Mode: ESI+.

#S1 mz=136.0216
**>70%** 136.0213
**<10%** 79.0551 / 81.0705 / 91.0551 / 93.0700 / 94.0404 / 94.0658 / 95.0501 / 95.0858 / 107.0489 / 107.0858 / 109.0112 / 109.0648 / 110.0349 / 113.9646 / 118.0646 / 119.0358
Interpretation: The ion is C7H6NS+. A better scan would help confirm this.

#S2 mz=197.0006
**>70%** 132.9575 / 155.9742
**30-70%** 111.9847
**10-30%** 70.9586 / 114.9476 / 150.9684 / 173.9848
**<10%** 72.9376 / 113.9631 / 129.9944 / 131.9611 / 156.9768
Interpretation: Reads as inorganic or metal-containing ion.

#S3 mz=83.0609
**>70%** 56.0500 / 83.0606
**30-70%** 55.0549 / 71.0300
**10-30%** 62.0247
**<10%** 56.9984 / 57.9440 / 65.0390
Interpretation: Losses from the precursor: HCN to 56.0500. By mass alone: 56.0500 C3H6N+, 55.0549 C4H7+.

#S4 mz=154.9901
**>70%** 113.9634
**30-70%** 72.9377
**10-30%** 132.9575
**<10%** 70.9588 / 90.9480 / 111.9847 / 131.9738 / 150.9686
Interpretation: Reads as inorganic or metal-containing ion.

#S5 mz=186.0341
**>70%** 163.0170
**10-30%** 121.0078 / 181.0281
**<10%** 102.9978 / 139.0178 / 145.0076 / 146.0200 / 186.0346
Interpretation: Reads as metal adduct ion.

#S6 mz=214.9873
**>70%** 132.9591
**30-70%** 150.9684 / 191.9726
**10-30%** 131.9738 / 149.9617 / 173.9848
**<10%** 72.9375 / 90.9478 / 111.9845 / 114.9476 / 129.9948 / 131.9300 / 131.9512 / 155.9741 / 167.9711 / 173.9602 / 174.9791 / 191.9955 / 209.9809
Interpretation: Reads as inorganic or metal-containing ion.

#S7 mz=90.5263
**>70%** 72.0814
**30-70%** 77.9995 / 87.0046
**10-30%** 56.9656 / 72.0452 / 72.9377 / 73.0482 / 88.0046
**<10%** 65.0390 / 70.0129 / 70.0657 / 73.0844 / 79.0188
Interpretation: Unassigned.

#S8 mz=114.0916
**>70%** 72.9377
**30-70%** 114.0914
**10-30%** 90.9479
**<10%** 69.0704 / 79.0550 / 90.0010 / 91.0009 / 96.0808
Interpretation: Ion formula probably C6H12NO+. Much of the strong signal is not assigned to this ion.

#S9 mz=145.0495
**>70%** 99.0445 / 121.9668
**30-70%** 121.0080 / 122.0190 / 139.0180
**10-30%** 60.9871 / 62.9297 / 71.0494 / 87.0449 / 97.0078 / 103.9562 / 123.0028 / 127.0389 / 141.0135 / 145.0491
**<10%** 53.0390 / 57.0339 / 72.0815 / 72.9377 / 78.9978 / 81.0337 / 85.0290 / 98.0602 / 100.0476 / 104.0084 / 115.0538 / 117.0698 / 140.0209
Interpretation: The ion is C6H9O4+. Much of the strong signal is not assigned to this ion.

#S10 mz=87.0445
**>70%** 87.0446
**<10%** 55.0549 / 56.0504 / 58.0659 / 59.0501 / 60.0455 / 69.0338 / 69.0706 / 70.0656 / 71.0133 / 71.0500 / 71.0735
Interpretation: Losses from the precursor: H2O to 69.0338, CO to 59.0501. By mass alone: 71.0133 C3H3O2+, 69.0338 C4H5O+, 55.0549 C4H7+.

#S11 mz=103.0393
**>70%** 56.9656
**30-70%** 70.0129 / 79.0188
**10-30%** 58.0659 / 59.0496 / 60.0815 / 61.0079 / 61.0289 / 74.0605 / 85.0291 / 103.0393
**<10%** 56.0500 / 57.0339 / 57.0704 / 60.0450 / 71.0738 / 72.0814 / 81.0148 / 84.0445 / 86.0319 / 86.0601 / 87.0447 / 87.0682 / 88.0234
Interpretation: Ion formula probably C4H7O3+. This spectrum alone may not be enough to confirm it. Much of the strong signal is not assigned to this ion.

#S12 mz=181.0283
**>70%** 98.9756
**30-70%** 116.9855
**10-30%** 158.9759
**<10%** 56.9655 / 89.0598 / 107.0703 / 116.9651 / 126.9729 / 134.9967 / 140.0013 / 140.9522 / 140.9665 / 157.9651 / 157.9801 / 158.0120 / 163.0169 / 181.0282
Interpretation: Reads as inorganic or metal-containing ion. A better scan would help confirm this.

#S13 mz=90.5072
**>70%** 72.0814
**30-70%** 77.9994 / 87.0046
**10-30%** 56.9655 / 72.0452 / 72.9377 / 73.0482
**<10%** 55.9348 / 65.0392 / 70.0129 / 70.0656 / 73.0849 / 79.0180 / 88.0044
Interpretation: Unknown.

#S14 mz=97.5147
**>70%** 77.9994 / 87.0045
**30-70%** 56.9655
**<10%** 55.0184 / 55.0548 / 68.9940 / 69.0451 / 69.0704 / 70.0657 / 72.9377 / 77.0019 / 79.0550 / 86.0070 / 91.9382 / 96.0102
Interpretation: Unknown.

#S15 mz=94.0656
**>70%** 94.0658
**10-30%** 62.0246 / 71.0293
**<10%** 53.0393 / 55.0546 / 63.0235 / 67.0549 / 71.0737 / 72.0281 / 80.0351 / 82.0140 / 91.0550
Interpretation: Losses from the precursor: HCN to 67.0549. By mass alone: 67.0549 C5H7+.

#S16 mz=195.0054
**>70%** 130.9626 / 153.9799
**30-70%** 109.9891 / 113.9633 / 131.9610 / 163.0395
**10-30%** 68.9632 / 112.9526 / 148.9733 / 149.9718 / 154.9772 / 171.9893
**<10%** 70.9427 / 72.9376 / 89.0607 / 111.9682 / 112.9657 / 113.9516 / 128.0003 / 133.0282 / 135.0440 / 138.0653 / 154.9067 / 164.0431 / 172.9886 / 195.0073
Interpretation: Reads as inorganic or metal-containing ion.

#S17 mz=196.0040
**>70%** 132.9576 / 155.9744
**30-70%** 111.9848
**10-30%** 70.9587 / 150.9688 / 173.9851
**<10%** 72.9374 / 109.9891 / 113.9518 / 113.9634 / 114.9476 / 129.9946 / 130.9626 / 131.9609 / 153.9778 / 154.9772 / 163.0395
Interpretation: Reads as inorganic or metal-containing ion.

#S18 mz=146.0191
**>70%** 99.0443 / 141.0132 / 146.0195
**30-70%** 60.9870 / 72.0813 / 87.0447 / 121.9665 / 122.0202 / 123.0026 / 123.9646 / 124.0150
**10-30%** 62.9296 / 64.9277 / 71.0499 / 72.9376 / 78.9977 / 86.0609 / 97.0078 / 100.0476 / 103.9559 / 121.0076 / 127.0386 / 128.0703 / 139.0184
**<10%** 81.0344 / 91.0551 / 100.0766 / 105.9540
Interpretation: Unknown.

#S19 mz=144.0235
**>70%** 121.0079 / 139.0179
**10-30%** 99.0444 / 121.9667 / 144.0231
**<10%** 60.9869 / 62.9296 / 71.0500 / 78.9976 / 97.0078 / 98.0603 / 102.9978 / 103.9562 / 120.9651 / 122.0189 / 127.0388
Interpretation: By mass alone: 99.0444 C5H7O2+.

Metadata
Species named by the depositors: Rattus norvegicus
MS platform: Thermo Q Exactive HF-X Orbitrap
Preparation in this study: Cells washed with PBS, quenched in methanol, extracted with methanol:water 4:1 by freeze-thaw, reconstituted in methanol:water 7:3. HSS T3 reversed-phase UPLC, Q Exactive HF-X, positive and negative ESI, full scan m/z 75-1000 with data-dependent MS2.
Method: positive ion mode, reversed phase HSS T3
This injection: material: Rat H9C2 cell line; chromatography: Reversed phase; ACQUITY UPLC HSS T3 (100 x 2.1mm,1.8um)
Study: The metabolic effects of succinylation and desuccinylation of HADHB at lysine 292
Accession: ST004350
